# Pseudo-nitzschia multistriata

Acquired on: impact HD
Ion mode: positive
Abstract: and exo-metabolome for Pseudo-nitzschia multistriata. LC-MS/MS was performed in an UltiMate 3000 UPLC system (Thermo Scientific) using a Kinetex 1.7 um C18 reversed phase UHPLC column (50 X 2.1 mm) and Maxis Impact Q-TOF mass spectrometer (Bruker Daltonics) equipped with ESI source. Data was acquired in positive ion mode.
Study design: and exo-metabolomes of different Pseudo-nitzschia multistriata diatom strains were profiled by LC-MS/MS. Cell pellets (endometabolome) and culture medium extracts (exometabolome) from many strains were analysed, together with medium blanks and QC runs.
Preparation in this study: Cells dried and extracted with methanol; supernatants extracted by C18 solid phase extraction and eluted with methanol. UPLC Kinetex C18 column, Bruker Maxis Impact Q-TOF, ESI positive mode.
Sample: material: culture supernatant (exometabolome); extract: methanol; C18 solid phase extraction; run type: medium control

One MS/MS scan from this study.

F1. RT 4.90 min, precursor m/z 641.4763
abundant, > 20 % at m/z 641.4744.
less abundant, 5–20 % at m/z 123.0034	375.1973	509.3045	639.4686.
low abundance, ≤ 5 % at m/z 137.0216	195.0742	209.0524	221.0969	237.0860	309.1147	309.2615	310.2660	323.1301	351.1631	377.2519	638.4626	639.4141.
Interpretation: No confident match or formula.
